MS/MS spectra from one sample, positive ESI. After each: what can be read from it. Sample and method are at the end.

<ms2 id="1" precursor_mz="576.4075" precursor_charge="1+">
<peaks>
  <pt mz="57.070" rel="10000" ion="C4H9+"/>
  <pt mz="89.059" rel="8882" ion="C4H9O2+"/>
  <pt mz="233.188" rel="3896" ion="C16H25O+"/>
  <pt mz="121.064" rel="3672" ion="C8H9O+"/>
  <pt mz="133.085" rel="2412" ion="C6H13O3+"/>
  <pt mz="97.079" rel="2003"/>
  <pt mz="111.089" rel="1443"/>
  <pt mz="69.069" rel="1136" ion="C5H9+"/>
  <pt mz="277.214" rel="1134" ion="C18H29O2+"/>
  <pt mz="123.113" rel="1091"/>
  <pt mz="81.070" rel="1039" ion="C6H9+"/>
  <pt mz="121.099" rel="1020"/>
  <pt mz="87.044" rel="1008" ion="C4H7O2+"/>
  <pt mz="165.089" rel="944" ion="C10H13O2+"/>
  <pt mz="83.087" rel="912"/>
  <pt mz="71.087" rel="898"/>
  <pt mz="90.065" rel="868"/>
  <pt mz="95.084" rel="817" ion="C7H11+"/>
  <pt mz="147.083" rel="797"/>
  <pt mz="105.069" rel="753" ion="C8H9+"/>
  <pt mz="125.104" rel="748"/>
  <pt mz="59.060" rel="745"/>
</peaks>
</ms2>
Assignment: [M+NH4]+ of C30H54O9; a weak lead is Anapoe-X-114, CC(C)(C)CC(C)(C)c1ccc(OCCOCCOCCOCCOCCOCCOCCOCCO)cc1 or something close to it. (p = 0.51). Elutes at 44.1 min.
Candidates for C30H54O9 [M+NH4]+, with the chance of each: 0.41 Anapoe-X-114, CC(C)(C)CC(C)(C)c1ccc(OCCOCCOCCOCCOCCOCCOCCOCCO)cc1; 0.09 CCCCCCCCc1ccc(OCCOCCOCCOCCOCCOCCOCCOCCO)cc1; 0.50 not listed

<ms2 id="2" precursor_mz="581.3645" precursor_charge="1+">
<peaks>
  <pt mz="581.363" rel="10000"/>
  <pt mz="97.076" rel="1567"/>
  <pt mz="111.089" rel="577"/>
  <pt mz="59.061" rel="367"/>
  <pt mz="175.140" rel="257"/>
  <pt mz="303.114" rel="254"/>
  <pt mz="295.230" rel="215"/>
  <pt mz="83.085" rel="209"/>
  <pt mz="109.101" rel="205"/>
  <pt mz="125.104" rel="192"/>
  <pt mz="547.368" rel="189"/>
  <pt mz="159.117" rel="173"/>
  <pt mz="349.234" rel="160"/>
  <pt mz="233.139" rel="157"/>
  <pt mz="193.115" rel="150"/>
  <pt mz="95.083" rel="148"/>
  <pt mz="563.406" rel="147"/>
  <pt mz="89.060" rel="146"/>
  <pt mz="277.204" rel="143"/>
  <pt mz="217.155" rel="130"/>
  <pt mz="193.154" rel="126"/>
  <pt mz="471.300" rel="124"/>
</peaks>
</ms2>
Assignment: The ion is C30H54NaO9+. Another ion of the same compound would help confirm this. Elutes at 44.1 min.

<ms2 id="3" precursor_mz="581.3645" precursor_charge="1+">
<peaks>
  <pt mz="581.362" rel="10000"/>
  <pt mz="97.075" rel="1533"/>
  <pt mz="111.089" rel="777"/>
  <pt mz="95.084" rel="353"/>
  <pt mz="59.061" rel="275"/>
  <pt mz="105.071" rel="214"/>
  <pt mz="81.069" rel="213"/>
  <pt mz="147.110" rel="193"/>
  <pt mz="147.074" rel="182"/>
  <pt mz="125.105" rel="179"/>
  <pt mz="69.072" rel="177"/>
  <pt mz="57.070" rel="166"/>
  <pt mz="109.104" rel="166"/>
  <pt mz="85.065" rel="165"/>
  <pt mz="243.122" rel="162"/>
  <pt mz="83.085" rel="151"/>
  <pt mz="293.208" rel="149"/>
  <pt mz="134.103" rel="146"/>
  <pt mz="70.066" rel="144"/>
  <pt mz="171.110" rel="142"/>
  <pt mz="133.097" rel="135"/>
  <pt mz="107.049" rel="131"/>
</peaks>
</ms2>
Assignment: The ion is C30H54NaO9+. Another ion of the same compound would help confirm this. Elutes at 44.1 min.

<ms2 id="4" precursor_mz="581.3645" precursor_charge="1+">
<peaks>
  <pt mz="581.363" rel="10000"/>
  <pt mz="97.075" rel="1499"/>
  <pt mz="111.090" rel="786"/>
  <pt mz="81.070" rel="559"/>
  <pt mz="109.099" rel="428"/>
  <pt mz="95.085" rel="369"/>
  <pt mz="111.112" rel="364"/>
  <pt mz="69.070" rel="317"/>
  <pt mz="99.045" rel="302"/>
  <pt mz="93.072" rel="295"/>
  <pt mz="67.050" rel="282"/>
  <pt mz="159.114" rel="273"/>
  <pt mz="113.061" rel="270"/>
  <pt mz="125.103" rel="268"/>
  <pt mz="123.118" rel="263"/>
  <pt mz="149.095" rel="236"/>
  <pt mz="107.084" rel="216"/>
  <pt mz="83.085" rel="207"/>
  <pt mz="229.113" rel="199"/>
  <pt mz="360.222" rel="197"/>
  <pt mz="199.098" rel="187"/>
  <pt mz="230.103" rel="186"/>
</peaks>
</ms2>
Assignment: The ion is C30H54NaO9+. Another ion of the same compound would help confirm this. Elutes at 44.1 min.

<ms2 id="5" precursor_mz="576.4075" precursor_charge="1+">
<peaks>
  <pt mz="57.071" rel="10000" ion="C4H9+"/>
  <pt mz="89.060" rel="9404" ion="C4H9O2+"/>
  <pt mz="97.078" rel="3562"/>
  <pt mz="121.063" rel="3521" ion="C8H9O+"/>
  <pt mz="165.086" rel="2783"/>
  <pt mz="133.092" rel="2495"/>
  <pt mz="233.185" rel="2323"/>
  <pt mz="95.084" rel="1931" ion="C7H11+"/>
  <pt mz="277.212" rel="1639"/>
  <pt mz="81.068" rel="1526"/>
  <pt mz="87.044" rel="1390" ion="C4H7O2+"/>
  <pt mz="121.098" rel="1388"/>
  <pt mz="119.082" rel="1304"/>
  <pt mz="55.053" rel="1283" ion="C4H7+"/>
  <pt mz="111.093" rel="1231"/>
  <pt mz="69.072" rel="1221"/>
  <pt mz="177.118" rel="1199"/>
  <pt mz="107.086" rel="1157" ion="C8H11+"/>
  <pt mz="147.081" rel="1094"/>
  <pt mz="67.053" rel="1031" ion="C5H7+"/>
  <pt mz="165.124" rel="982"/>
  <pt mz="70.065" rel="807"/>
</peaks>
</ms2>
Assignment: C30H58NO9+; most likely C30H54O9 as [M+NH4]+. No structure assigned. A better scan would help confirm this. (p = 0.93). Elutes at 44.1 min.
Candidates for C30H54O9 [M+NH4]+, with the chance of each: 0.48 Anapoe-X-114, CC(C)(C)CC(C)(C)c1ccc(OCCOCCOCCOCCOCCOCCOCCOCCO)cc1; 0.10 CCCCCCCCc1ccc(OCCOCCOCCOCCOCCOCCOCCOCCO)cc1; 0.42 not listed

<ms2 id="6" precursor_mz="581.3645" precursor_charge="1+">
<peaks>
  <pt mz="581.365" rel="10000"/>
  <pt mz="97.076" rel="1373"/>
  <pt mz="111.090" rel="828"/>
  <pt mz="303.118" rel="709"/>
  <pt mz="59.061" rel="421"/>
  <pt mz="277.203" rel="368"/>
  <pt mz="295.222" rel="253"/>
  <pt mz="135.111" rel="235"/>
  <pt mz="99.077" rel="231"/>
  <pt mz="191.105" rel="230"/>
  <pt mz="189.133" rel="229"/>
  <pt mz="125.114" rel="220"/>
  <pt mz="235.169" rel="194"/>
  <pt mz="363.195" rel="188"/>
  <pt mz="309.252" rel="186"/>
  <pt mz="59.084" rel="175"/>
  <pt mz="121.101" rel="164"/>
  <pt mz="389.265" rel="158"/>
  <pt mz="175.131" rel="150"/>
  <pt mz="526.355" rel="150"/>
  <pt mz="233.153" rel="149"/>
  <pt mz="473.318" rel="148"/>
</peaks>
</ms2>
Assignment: The ion is C30H54NaO9+. Another ion of the same compound would help confirm this. Elutes at 44.1 min.

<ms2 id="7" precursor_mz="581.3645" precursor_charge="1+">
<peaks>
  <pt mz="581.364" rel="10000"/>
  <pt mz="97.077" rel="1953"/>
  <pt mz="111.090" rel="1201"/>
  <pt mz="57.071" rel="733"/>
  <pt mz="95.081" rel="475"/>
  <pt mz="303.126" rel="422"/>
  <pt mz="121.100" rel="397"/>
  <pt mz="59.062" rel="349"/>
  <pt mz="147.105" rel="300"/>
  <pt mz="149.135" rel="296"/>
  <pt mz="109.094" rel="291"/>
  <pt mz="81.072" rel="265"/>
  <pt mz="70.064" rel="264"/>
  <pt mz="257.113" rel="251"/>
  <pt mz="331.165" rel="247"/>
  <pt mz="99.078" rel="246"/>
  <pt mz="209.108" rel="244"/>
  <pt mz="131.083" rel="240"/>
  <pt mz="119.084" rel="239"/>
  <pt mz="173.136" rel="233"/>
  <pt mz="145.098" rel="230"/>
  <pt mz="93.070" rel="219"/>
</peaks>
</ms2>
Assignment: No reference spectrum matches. No confident formula. Fragments with one fitting formula: 121.100 C9H13+, 97.077 C5H9N2+, 93.070 C7H9+, 70.064 C4H8N+. Elutes at 44.2 min.

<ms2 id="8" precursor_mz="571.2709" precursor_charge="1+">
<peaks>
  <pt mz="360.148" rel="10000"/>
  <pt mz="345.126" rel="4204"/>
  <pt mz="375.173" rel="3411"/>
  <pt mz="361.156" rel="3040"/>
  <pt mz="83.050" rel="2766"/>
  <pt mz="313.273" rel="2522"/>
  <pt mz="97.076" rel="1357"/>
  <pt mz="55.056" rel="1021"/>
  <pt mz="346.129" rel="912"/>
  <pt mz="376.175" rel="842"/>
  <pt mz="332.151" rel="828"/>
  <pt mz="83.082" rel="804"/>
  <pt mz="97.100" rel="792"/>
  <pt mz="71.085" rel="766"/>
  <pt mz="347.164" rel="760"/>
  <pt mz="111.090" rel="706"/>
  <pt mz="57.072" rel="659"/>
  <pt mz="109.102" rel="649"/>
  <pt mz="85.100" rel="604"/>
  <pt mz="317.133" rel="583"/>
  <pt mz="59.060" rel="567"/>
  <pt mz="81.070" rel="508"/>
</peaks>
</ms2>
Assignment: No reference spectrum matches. No confident formula. Fragments with one fitting formula: 97.100 C7H13+, 97.076 C5H9N2+, 85.100 C6H13+, 83.050 C5H7O+, 81.070 C6H9+, 71.085 C5H11+, 59.060 C2H7N2+. Elutes at 44.2 min.

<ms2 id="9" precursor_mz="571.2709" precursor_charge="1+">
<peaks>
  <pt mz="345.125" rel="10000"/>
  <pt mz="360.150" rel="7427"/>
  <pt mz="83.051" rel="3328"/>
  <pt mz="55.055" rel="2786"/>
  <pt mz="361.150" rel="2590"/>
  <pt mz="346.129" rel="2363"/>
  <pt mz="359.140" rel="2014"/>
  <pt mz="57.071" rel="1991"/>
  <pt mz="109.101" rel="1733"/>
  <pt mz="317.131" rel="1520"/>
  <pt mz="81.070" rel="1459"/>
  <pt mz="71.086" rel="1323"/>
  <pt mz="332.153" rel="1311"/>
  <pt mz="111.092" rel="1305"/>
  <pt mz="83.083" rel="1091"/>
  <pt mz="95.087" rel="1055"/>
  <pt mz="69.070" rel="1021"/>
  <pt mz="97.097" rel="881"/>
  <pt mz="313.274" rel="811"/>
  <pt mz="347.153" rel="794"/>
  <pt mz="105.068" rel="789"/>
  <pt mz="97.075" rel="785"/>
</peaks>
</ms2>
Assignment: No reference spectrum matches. No confident formula. Fragments with one fitting formula: 111.092 C6H11N2+, 109.101 C8H13+, 81.070 C6H9+, 71.086 C5H11+, 69.070 C5H9+, 55.055 C4H7+. Elutes at 44.2 min.

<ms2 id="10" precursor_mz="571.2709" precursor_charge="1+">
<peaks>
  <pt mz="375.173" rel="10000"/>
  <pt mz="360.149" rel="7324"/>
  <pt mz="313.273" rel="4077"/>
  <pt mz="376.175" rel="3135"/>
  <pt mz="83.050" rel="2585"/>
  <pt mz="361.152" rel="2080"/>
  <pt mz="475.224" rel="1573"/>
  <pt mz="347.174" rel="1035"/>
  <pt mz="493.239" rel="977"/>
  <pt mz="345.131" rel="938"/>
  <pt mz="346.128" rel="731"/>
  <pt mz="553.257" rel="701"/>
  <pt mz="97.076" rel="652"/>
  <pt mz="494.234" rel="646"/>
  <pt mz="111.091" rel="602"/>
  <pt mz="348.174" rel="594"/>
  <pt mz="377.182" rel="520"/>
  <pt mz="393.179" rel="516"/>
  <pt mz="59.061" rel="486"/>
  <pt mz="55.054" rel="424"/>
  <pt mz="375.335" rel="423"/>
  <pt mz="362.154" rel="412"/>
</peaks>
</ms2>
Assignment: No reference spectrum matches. Tentative formulas, best first: C24H39N6O10+, score 0.13. Fragments with one fitting formula: 111.091 C6H11N2+, 97.076 C5H9N2+, 83.050 C5H7O+. Elutes at 44.2 min.

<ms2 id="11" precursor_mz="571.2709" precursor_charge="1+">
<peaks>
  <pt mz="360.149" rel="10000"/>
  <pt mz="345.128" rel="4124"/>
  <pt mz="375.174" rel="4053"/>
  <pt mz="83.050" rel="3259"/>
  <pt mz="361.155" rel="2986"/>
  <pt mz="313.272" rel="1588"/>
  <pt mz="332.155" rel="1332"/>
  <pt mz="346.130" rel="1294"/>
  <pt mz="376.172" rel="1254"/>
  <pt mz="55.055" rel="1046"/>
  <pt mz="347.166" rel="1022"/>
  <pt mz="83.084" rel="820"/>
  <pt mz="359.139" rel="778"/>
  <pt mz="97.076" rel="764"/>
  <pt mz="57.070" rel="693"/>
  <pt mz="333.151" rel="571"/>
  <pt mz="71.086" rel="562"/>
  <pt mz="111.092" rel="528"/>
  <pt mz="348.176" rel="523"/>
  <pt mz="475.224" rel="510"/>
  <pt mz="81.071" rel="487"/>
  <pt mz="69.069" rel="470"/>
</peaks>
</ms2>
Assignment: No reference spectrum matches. No confident formula. Fragments with one fitting formula: 111.092 C6H11N2+, 97.076 C5H9N2+, 83.084 C6H11+, 83.050 C5H7O+, 71.086 C5H11+, 57.070 C4H9+. Elutes at 44.2 min.

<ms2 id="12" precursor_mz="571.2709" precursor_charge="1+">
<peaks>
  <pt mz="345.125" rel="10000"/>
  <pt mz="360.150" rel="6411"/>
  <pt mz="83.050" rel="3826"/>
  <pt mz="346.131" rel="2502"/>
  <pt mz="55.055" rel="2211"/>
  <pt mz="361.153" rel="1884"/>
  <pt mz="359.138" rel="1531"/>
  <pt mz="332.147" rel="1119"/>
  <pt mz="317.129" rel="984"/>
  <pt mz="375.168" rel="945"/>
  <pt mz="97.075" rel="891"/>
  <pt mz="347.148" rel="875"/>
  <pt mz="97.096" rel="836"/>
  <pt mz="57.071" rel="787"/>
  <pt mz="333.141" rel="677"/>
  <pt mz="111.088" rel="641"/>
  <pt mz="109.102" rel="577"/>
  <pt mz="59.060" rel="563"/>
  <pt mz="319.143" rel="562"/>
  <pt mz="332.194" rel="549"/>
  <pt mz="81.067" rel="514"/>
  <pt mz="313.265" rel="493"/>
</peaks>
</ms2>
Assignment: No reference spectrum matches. No confident formula. Fragments with one fitting formula: 83.050 C5H7O+, 59.060 C2H7N2+, 57.071 C4H9+, 55.055 C4H7+. Elutes at 44.2 min.

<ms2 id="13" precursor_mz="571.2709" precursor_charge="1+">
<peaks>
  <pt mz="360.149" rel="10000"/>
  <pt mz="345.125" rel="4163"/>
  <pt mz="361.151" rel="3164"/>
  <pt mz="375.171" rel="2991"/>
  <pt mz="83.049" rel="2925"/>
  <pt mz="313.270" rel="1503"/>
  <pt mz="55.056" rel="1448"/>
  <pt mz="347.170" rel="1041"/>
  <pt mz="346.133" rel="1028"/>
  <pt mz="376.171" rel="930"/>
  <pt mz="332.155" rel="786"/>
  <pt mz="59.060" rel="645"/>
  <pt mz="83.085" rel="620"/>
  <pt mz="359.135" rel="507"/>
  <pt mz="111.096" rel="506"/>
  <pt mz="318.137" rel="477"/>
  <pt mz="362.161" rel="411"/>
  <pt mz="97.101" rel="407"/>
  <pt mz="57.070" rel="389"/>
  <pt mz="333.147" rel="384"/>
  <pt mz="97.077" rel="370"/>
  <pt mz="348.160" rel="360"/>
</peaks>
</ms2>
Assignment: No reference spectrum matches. No confident formula. Fragments with one fitting formula: 83.085 C6H11+, 59.060 C2H7N2+. Elutes at 44.2 min.

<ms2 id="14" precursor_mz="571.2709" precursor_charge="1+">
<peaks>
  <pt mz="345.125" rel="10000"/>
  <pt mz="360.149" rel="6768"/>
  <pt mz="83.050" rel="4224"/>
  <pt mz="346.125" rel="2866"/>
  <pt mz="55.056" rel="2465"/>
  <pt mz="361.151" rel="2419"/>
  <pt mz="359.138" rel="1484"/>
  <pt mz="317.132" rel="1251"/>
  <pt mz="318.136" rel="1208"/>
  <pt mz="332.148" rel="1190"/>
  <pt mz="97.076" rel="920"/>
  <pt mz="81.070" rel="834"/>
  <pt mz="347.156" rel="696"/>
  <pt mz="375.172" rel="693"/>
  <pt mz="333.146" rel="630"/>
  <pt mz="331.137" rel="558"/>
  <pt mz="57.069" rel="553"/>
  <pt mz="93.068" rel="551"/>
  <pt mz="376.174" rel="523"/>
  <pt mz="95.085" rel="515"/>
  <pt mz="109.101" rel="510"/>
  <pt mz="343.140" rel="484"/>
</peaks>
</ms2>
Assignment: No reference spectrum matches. No confident formula. Fragments with one fitting formula: 109.101 C8H13+, 97.076 C5H9N2+, 95.085 C7H11+, 81.070 C6H9+, 57.069 C4H9+. Elutes at 44.3 min.

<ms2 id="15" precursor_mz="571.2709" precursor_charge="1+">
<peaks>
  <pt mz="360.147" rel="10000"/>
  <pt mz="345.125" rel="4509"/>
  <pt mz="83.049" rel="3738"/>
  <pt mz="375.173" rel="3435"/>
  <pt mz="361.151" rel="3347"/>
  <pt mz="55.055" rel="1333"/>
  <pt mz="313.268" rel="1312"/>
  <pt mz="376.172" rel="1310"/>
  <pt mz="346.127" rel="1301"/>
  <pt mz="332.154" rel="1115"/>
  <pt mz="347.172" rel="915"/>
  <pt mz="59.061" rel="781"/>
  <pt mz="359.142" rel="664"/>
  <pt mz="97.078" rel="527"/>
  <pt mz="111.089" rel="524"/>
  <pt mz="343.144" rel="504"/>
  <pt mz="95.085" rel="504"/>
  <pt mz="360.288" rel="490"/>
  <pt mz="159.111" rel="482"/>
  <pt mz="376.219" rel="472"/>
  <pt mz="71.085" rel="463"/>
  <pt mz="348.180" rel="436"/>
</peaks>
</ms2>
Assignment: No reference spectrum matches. No confident formula. Fragments with one fitting formula: 95.085 C7H11+, 83.049 C5H7O+, 59.061 C2H7N2+, 55.055 C4H7+. Elutes at 44.3 min.

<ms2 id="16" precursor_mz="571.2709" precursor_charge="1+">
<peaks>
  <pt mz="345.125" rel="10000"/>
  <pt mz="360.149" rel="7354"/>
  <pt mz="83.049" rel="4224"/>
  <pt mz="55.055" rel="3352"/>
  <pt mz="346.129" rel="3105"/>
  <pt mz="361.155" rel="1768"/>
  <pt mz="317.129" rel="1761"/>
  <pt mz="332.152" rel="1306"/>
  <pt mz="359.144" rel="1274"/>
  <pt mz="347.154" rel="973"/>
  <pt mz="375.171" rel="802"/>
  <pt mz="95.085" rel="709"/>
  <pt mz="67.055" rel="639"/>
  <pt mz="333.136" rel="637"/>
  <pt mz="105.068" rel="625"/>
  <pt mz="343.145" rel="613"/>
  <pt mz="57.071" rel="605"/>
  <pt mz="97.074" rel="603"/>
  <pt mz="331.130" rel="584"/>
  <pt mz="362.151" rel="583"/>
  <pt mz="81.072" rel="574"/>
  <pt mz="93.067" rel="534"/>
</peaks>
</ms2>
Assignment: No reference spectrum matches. No confident formula. Fragments with one fitting formula: 95.085 C7H11+. Elutes at 44.3 min.

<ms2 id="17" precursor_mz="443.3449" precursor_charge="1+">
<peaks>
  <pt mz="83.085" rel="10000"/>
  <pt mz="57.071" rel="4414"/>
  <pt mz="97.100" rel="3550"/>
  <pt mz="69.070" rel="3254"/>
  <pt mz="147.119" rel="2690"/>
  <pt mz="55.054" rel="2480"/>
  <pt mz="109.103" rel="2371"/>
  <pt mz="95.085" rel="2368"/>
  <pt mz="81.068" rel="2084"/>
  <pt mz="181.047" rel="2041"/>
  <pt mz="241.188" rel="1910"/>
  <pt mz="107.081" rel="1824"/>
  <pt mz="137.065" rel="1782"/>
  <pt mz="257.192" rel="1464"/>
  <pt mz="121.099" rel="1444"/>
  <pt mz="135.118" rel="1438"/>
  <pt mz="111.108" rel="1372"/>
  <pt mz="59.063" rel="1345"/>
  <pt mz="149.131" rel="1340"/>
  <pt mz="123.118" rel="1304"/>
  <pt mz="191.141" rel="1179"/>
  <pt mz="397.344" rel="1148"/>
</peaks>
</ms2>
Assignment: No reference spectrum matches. No confident formula. Fragments with one fitting formula: 97.100 C7H13+, 95.085 C7H11+, 83.085 C6H11+, 69.070 C5H9+, 55.054 C4H7+. Elutes at 44.3 min.

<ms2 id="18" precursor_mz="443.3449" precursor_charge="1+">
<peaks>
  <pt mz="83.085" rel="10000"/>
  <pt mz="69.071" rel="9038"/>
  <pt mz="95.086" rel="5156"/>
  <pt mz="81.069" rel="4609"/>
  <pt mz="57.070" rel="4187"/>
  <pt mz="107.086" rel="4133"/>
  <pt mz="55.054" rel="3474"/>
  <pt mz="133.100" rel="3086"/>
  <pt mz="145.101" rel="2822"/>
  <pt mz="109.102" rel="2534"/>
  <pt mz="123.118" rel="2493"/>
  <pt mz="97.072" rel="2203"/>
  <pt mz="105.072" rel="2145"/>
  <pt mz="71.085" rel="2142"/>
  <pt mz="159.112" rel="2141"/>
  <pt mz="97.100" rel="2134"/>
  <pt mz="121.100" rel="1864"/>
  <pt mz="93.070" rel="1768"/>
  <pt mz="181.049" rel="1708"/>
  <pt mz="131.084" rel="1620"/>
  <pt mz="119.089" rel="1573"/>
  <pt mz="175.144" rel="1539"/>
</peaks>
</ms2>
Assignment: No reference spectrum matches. No confident formula. Fragments with one fitting formula: 145.101 C11H13+, 133.100 C10H13+, 121.100 C9H13+, 107.086 C8H11+, 97.100 C7H13+, 95.086 C7H11+, 93.070 C7H9+, 83.085 C6H11+, 81.069 C6H9+, 71.085 C5H11+, 57.070 C4H9+, 55.054 C4H7+. Elutes at 44.3 min.

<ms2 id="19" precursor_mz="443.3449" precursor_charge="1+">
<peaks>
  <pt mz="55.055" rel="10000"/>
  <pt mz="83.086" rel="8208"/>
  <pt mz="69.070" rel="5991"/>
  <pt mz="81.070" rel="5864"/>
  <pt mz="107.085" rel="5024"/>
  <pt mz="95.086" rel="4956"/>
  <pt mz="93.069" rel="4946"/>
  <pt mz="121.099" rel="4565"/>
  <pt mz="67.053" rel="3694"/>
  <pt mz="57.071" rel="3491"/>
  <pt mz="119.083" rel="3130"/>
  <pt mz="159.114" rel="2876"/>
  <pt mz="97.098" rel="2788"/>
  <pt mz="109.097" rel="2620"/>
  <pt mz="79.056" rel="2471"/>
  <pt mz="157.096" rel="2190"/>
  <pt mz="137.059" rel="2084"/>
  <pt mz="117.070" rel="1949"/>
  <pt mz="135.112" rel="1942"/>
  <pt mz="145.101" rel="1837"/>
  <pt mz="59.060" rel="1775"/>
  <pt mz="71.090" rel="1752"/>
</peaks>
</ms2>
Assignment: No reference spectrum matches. Tentative formulas, best first: C24H47N2O5+, score 0.37. Fragments with one fitting formula: 145.101 C11H13+, 135.112 C5H15N2O2+, 117.070 C9H9+, 107.085 C8H11+, 95.086 C7H11+, 83.086 C6H11+, 81.070 C6H9+, 69.070 C5H9+, 59.060 C2H7N2+, 55.055 C4H7+. Elutes at 44.3 min.

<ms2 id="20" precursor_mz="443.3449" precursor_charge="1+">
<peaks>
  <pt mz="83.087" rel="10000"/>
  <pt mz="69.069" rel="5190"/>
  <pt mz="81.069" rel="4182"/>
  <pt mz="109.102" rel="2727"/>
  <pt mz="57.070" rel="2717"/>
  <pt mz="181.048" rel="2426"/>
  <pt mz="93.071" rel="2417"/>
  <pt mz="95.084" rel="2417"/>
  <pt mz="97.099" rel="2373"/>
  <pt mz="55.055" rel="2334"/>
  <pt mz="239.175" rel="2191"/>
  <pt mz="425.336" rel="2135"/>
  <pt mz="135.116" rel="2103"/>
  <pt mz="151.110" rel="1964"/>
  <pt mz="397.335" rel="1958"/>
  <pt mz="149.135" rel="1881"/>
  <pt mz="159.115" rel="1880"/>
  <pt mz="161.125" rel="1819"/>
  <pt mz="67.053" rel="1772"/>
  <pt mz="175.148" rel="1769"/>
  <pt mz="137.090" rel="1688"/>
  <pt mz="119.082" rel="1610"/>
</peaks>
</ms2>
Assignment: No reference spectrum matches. No confident formula. Neutral losses: H2O to 425.336. Fragments with one fitting formula: 109.102 C8H13+, 69.069 C5H9+, 57.070 C4H9+, 55.055 C4H7+. Elutes at 44.3 min.

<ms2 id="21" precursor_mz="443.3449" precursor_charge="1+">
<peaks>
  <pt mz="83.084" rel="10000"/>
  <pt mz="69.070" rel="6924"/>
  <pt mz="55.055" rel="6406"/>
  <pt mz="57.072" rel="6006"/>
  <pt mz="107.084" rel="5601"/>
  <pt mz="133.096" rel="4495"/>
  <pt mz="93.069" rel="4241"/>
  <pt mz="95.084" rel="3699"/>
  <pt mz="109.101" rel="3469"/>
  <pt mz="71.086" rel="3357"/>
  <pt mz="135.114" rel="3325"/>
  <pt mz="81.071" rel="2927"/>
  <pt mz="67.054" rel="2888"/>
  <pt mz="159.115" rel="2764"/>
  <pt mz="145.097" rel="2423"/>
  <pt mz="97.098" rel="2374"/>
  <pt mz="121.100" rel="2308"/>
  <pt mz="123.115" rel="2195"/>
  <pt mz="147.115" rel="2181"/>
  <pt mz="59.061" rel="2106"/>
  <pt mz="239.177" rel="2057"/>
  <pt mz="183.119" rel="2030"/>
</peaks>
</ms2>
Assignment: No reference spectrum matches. No confident formula. Fragments with one fitting formula: 109.101 C8H13+, 83.084 C6H11+, 81.071 C6H9+, 71.086 C5H11+, 69.070 C5H9+, 67.054 C5H7+, 59.061 C2H7N2+. Elutes at 44.3 min.

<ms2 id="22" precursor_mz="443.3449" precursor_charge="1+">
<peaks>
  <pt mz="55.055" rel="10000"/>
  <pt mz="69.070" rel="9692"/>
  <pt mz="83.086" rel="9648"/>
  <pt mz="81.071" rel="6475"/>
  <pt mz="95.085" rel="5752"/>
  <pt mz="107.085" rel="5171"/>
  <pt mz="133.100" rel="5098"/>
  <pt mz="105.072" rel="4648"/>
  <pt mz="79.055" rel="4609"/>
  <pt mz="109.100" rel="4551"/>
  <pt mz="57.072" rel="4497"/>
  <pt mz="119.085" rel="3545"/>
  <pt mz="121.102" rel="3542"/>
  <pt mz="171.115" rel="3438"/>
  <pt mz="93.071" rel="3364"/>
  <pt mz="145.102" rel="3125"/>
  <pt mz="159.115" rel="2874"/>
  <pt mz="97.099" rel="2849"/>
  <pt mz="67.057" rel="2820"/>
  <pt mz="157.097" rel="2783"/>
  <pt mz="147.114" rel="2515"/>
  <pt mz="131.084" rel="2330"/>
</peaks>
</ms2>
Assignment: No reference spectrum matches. Tentative formulas, best first: C24H47N2O5+, score 0.36. Fragments with one fitting formula: 121.102 C9H13+, 119.085 C9H11+, 107.085 C8H11+, 95.085 C7H11+, 83.086 C6H11+, 79.055 C6H7+, 69.070 C5H9+, 55.055 C4H7+. Elutes at 44.3 min.

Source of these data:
Species: Sarcandra hainanensis
MS platform: 6520B Q-TOF LC/MS
Preparation in this study: Plant extract analysed by UPLC-MS/MS on an Agilent 6520B Q-TOF in positive mode, with separate acquisitions for precursor ranges 200-400, 400-600 and 600-1000.
Material: plant extract
Title: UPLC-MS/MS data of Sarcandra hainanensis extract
